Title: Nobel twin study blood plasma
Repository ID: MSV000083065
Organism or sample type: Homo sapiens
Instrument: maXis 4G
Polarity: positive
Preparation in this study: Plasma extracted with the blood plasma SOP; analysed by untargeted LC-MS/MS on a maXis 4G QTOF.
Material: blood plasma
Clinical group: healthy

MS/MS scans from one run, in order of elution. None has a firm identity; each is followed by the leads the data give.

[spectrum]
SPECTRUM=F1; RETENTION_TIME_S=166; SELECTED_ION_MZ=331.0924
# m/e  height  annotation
168.0795  30  C12H10N+ (C4H5NO6 lost)
180.0792  16
182.0842  15
198.0896  40
208.0756  18  C14H10NO+ (C2H5NO5 lost)
209.0783  15
210.0915  23  C14H12NO+ (C2H3NO5 lost)
211.0876  21
226.0864  85  C14H12NO2+ (C2H3NO4 lost)
236.0678  32  C12H12O5+•
237.0661  30  C14H9N2O2+ (C2H6O4 lost)
242.0804  37  C14H12NO3+ (C2H3NO3 lost)
253.0720  43  C15H11NO3+•
254.0798  162  C15H12NO3+ (CH3NO3 lost)
255.0800  40
256.0951  46  C15H14NO3+ (CHNO3 lost)
267.0883  16
268.0981  83
270.0757  307  C15H12NO4+ (CH3NO2 lost)
271.0793  46
284.0879  18
331.0924  1000  precursor
Assignment: [M+H]+ of C16H14N2O6, probably COC(=O)c1c(C)nc(C)c(C(=O)O)c1-c1ccccc1[N+](=O)[O-]. Estimated probability 0.71.
Possible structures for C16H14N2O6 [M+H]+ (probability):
71% COC(=O)c1c(C)nc(C)c(C(=O)O)c1-c1ccccc1[N+](=O)[O-]
29% none of these

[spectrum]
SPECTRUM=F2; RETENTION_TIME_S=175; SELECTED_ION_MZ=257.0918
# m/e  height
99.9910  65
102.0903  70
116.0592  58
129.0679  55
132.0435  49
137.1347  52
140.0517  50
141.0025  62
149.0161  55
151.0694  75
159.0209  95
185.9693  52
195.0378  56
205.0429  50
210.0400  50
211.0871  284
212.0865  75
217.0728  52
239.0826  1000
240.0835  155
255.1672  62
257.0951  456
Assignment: Ion formula probably C14H13N2O3+.

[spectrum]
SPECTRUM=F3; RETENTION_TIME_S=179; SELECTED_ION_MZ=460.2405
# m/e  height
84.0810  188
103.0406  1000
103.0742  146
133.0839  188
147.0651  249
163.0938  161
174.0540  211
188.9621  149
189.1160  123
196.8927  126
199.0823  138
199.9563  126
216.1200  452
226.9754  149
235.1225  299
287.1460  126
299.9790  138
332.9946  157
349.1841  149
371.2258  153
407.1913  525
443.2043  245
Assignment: Fragments with one fitting formula: 147.0651 C6H11O4+, 84.0810 C5H10N+.

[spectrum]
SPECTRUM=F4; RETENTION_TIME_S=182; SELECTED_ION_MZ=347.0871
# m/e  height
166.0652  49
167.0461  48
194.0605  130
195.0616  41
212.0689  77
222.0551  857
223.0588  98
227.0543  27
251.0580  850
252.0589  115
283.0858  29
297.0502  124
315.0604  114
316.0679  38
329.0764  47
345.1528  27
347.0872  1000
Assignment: Tentatively COC(=O)c1c(C)nc(CO)c(C(=O)O)c1-c1ccccc1[N+](=O)[O-] or a related isomer (C16H14N2O7, [M+H]+).

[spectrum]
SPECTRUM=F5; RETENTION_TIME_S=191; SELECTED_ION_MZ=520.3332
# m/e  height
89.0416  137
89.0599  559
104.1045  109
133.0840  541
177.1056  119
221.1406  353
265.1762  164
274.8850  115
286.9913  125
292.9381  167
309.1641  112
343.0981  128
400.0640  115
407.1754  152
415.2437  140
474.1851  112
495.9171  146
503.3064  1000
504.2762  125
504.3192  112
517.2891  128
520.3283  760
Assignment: Ion formula probably C22H50NO12+. Much of the strong signal is not assigned to this ion.

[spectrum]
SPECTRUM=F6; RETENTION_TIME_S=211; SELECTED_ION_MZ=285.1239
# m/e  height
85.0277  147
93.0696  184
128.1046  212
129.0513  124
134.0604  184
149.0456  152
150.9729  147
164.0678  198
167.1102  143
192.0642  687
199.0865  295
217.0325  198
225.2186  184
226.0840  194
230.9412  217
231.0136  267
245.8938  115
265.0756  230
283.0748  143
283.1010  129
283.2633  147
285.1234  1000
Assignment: Fragments with one fitting formula: 149.0456 C6H5N4O+, 93.0696 C7H9+, 85.0277 C4H5O2+.

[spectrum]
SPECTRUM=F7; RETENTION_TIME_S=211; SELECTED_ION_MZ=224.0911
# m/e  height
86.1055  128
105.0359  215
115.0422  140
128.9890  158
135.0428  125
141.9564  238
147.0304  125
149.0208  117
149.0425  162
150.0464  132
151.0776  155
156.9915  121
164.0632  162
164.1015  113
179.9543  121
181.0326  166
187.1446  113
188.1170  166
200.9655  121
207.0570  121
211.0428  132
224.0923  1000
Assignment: Ion formula probably C11H14NO4+. A better scan would help confirm this. Much of the strong signal is not assigned to this ion.

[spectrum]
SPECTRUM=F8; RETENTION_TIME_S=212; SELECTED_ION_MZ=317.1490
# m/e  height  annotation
99.0413  47
121.0506  55
143.9554  40
149.0462  144  C8H7NO2+•
160.0367  81
164.0700  193  C9H10NO2+ (C8H11NO2 lost)
165.0714  58
186.1256  50
188.9631  40
192.0656  602  C10H10NO3+ (C7H11NO lost)
202.0834  65
224.0926  1000
225.0935  173
227.9854  43
233.0661  39
257.2452  54
275.2621  68
285.1232  661  C16H17N2O3+ (CH4O lost)
286.0231  48
286.1271  217
315.1423  43
317.1490  88  precursor
Assignment: Ion formula probably C17H21N2O4+. A better scan would help confirm this. Estimated probability 0.78.

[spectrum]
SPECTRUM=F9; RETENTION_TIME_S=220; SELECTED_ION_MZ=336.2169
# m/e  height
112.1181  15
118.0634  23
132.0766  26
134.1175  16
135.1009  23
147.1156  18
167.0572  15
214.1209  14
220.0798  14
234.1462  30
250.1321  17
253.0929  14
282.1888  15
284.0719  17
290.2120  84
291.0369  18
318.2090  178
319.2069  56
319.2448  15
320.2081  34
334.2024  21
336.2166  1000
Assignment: Ion formula probably C19H30NO4+.

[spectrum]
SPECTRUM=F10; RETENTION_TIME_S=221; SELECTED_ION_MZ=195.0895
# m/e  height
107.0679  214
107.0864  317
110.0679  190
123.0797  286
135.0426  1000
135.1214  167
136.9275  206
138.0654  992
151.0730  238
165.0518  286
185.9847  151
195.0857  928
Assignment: Fragments with one fitting formula: 123.0797 C8H11O+.

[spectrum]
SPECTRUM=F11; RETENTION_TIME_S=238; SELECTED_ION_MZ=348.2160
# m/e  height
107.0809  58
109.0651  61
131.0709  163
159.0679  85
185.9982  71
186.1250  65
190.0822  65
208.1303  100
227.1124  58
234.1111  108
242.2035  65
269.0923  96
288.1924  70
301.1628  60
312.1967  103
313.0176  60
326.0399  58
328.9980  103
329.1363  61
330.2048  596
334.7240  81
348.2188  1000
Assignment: Ranked ion formulas (unconfirmed): C20H30NO4+ 0.94. The first would be C20H29NO4 as [M+H]+. Under C20H30NO4+: fragment formulas: 330.2048 C20H28NO3+, 234.1111 C13H16NO3+, 109.0651 C7H9O+. Mass differences fit H2O to 330.2048.

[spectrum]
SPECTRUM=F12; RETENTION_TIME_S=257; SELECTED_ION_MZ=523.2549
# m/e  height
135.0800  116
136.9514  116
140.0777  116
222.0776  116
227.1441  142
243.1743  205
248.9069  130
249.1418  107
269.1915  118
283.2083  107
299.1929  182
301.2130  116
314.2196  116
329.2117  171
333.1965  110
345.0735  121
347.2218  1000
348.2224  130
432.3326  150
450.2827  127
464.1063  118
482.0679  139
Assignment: Ion formula probably C27H39O10+. A better scan would help confirm this. Much of the strong signal is not assigned to this ion.

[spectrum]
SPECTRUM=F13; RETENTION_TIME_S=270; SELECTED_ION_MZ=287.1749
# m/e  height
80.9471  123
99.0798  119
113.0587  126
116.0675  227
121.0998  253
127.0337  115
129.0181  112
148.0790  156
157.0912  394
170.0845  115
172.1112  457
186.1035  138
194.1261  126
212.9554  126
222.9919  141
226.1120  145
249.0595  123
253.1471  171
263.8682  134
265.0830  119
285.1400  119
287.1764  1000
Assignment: Fragments with one fitting formula: 172.1112 C12H14N+, 99.0798 C6H11O+.

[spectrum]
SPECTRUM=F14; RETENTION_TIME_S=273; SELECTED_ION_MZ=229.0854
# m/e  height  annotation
122.1087  81
139.0529  147  C11H7+ (C3H6O3 lost)
143.9953  90
145.0690  77
155.0657  77
157.0623  237
160.0833  81
162.0064  77
165.1617  77
168.0584  228
183.0791  1000  C13H11O+ (CH2O2 lost)
184.0827  111
185.0786  81
187.0788  85
191.0907  119
201.0962  85
204.9638  102
206.0002  77
212.1681  200
216.0403  94
219.0285  117
229.0851  183  precursor
Assignment: Ion formula probably C14H13O3+. Estimated probability 0.81.

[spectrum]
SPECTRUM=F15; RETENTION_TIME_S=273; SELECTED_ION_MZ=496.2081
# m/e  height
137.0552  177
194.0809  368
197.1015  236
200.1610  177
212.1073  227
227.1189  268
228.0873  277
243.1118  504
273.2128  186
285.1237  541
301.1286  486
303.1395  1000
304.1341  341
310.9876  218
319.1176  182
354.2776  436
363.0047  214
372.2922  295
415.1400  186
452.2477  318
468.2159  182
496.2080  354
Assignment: Not annotated.
